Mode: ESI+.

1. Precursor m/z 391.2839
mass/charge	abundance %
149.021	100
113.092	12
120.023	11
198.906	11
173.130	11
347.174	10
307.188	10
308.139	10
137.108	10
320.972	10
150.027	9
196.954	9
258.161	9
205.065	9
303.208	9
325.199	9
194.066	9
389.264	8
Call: C24H39O4+; most likely C24H38O4 as [M+H]+. No structure assigned. Some main peaks are unassigned, so the spectrum may be mixed. It comes off at 2.4 min.

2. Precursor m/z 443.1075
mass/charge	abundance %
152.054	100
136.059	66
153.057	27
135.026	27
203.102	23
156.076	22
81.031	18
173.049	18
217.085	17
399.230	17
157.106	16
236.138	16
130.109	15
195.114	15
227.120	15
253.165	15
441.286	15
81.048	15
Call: No formula scored well. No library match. It comes off at 2.9 min.

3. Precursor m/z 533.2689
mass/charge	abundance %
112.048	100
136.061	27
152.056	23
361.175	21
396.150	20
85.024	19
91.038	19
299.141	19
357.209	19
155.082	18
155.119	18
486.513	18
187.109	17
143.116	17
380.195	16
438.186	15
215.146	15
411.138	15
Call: By mass alone: 155.119 C8H15N2O+, 91.038 C3H7O3+. No formula scored well. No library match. It comes off at 2.9 min.

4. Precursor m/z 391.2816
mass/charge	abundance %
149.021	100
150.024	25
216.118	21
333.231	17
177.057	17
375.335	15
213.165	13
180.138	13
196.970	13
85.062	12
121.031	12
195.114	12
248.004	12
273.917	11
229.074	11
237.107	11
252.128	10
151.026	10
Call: Ion formula probably C24H39O4+. This scan alone may not settle the call. Some main peaks are unassigned, so the spectrum may be mixed. It comes off at 4.8 min.

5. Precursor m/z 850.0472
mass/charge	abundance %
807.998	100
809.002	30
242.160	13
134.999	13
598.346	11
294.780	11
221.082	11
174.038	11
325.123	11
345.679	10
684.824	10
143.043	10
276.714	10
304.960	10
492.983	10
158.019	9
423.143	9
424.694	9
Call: Precursor loses C3H6 to 807.998. By mass alone: 143.043 C5H7N2O3+. No formula scored well. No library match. It comes off at 5.0 min.

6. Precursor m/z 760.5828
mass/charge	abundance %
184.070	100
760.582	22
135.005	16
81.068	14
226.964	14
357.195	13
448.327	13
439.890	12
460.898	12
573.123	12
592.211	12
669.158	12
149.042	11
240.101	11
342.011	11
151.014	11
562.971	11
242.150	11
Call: Ion formula probably C42H83NO8P+. It comes off at 5.9 min.

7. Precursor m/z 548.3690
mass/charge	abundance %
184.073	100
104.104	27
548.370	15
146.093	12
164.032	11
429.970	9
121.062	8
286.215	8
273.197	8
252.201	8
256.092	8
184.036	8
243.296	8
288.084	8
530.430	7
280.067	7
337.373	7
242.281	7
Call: Likely the lipid LPC 20:2 (C28H54NO7P, [M+H]+). It comes off at 7.1 min.
Peak assignments: 184.036 C4H11NO5P+; 184.073 C5H15NO4P+; 256.092 C8H19NO6P+; 286.215 C19H28NO+; 548.370 C28H55NO7P+ (precursor)

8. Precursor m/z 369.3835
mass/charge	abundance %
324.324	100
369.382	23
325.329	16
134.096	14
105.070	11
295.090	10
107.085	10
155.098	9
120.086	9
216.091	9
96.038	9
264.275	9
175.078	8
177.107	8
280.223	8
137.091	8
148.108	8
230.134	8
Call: C23H49N2O+; most likely C23H48N2O as [M+H]+. No structure assigned. It comes off at 7.8 min.
Peak assignments: 105.070 C8H9+; 107.085 C8H11+; 324.324 C21H42NO+ (C2H7N lost); 369.382 C23H49N2O+ (precursor)
Possible structures for C23H48N2O [M+H]+ (probability): Stearamidopropyl dimethylamine, CCCCCCCCCCCCCCCCCC(=O)NCCCN(C)C: 0.46; N-[3-(dimethylamino)propyl]-16-methylheptadecanamide, CC(C)CCCCCCCCCCCCCCC(=O)NCCCN(C)C: 0.08; not listed: 0.46

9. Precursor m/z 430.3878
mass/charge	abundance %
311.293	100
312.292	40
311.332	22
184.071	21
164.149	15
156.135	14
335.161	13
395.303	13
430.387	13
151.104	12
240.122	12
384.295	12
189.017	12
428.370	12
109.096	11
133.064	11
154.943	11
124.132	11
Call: Ion formula probably C25H52NO4+. It comes off at 7.9 min.

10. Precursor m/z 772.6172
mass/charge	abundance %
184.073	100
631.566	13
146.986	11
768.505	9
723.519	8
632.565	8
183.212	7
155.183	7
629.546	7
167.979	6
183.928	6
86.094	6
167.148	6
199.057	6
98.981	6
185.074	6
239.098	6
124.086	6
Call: Likely the lipid PC O-36:2 (C44H86NO7P, [M+H]+). It comes off at 8.3 min.
Peak assignments: 184.073 C5H15NO4P+; 629.546 C41H73O4+ (C3H14NO3P lost); 631.566 C41H75O4+ (C3H12NO3P lost)

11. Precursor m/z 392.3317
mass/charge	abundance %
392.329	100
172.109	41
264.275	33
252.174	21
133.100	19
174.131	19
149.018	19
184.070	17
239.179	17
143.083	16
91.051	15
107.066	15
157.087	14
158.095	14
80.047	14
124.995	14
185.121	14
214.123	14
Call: By mass alone: 133.100 C10H13+. No formula scored well. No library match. It comes off at 8.4 min.

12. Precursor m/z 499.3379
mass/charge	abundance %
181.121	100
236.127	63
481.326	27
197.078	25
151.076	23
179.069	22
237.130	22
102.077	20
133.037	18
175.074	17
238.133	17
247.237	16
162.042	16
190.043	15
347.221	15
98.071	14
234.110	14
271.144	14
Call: Precursor loses H2O to 481.326. No formula scored well. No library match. It comes off at 8.6 min.

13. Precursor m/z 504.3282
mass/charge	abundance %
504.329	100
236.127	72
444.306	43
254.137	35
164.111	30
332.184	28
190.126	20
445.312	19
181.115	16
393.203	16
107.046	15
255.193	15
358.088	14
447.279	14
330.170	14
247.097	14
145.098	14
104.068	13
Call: Precursor loses C2H4O2 to 444.306. No formula scored well. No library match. It comes off at 8.8 min.

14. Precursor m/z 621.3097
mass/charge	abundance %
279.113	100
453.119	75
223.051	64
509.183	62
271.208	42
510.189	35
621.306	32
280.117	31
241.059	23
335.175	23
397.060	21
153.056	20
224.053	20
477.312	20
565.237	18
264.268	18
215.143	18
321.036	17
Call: C33H51O7P2+; most likely C33H50O7P2 as [M+H]+. No structure assigned. This scan alone may not settle the call. It comes off at 9.7 min.
Peak assignments: 215.143 C15H19O+; 397.060 C17H19O7P2+; 453.119 C21H27O7P2+ (C12H24 lost); 477.312 C28H46O4P+ (C5H5O3P lost); 509.183 C25H35O7P2+ (C8H16 lost); 621.306 C33H51O7P2+ (precursor)
Possible structures for C33H50O7P2 [M+H]+ (probability): CC(C)(C)c1ccc(OP2OCC3(CO2)COP(=O)(Oc2ccc(C(C)(C)C)cc2C(C)(C)C)OC3)c(C(C)(C)C)c1: 0.40; not listed: 0.60

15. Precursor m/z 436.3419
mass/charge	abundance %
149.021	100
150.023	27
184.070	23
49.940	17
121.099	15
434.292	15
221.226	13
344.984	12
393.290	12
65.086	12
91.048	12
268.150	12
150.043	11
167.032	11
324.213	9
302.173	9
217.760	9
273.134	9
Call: Ion formula probably C26H46NO4+. Some main peaks are unassigned, so the spectrum may be mixed. It comes off at 9.8 min.

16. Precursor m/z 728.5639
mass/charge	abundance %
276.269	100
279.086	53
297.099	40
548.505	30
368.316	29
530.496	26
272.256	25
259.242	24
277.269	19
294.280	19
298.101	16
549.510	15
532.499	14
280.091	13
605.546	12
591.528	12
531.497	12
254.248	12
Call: C41H78NO9+; most likely C41H77NO9 as [M+H]+. No structure assigned. Class: Sphingolipids. It comes off at 10.5 min.
Peak assignments: 254.248 C16H32NO+; 259.242 C19H31+; 272.256 C16H34NO2+; 276.269 C19H34N+; 279.086 C14H15O6+; 294.280 C19H36NO+; 368.316 C22H42NO3+; 530.496 C35H64NO2+ (C6H14O7 lost); 548.505 C35H66NO3+ (C6H12O6 lost); 591.528 C38H71O4+ (C3H7NO5 lost); 605.546 C39H73O4+ (C2H5NO5 lost)

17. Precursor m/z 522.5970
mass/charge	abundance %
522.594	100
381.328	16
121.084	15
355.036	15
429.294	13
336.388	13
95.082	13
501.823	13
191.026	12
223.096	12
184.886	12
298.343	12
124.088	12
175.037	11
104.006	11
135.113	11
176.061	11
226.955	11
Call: Ion formula probably C36H76N+. Some main peaks are unassigned, so the spectrum may be mixed. It comes off at 12.2 min.

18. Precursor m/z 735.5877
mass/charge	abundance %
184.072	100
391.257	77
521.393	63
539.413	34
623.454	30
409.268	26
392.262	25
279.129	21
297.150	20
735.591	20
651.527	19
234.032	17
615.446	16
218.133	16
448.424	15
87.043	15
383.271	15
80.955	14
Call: By mass alone: 87.043 C4H7O2+. No formula scored well. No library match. It comes off at 12.4 min.

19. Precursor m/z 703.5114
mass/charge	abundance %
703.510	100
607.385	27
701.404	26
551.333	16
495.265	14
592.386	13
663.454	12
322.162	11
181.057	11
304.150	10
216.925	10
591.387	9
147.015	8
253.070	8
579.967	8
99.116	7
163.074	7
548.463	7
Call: By mass alone: 99.116 C7H15+. No formula scored well. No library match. It comes off at 13.0 min.

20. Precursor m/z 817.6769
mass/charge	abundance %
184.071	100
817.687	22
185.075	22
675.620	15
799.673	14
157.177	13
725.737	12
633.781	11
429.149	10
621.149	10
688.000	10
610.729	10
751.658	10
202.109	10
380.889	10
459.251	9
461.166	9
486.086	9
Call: A weak lead: PC O-38:2, C46H90NO7P, [M+NH4]+. It comes off at 13.5 min.

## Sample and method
Organism listed for the study: Homo sapiens
Instrument: maXis
Preparation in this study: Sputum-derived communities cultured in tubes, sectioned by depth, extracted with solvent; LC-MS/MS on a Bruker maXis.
Sample: material: sputum culture section; treatment: untreated
Title: 3D WinCF Tubes
Tags: cystic fibrosis
